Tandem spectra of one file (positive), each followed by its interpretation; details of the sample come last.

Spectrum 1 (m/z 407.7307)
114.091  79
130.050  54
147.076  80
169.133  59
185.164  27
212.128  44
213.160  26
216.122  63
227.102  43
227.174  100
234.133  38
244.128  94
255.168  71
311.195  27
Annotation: No confident formula. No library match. Retention time: 4.7 min.

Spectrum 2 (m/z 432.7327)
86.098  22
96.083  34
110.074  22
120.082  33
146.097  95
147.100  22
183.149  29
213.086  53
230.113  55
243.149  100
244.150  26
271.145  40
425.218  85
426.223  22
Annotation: Fragments with one fitting formula: 120.082 C8H10N+, 96.083 C6H10N+, 86.098 C5H12N+. Often a marker: 120.082 (phenylalanine immonium), 86.098 (leucine or isoleucine immonium); isomers are possible. No confident formula. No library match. Retention time: 4.7 min.

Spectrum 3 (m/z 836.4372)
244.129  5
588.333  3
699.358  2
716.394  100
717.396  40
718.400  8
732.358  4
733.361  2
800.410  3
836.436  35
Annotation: Likely formula C37H63N7O13 ([M+Na]+, ion C37H63N7NaO13+). This ion alone may not settle the call. (p = 0.73). Retention time: 4.7 min.

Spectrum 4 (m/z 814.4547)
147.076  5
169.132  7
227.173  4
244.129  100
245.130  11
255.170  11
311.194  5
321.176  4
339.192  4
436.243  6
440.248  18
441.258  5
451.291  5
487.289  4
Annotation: Likely formula C37H63N7O13 ([M+H]+, ion C37H64N7O13+). (p = 0.77). Retention time: 4.8 min.
Peak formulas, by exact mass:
- 147.076 = C5H11N2O3+
- 311.194 = C11H27N4O6+
- 321.176 = C12H25N4O6+

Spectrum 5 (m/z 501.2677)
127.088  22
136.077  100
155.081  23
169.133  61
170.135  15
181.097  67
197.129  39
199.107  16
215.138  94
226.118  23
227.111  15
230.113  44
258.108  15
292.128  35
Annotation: No confident formula. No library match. Retention time: 4.6 min.

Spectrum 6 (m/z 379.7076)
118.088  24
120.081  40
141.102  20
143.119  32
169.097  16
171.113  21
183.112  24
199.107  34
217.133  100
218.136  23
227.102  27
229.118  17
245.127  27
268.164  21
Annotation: Fragments with one fitting formula: 118.088 C5H12NO2+. No confident formula. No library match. Retention time: 4.8 min.

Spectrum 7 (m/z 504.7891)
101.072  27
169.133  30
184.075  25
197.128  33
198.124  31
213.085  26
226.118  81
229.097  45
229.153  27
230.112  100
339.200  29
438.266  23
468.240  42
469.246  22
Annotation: Fragments with one fitting formula: 101.072 C4H9N2O+. No confident formula. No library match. Retention time: 4.7 min.

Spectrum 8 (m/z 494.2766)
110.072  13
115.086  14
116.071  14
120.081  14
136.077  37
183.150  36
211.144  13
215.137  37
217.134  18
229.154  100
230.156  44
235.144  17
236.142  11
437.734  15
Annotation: Fragments with one fitting formula: 116.071 C5H10NO2+, 115.086 C5H11N2O+. No confident formula. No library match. Retention time: 4.6 min.

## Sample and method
MS platform: maxis
Preparation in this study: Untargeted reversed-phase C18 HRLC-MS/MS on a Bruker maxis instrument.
Run type: medium control
Medium: RPMI
Study: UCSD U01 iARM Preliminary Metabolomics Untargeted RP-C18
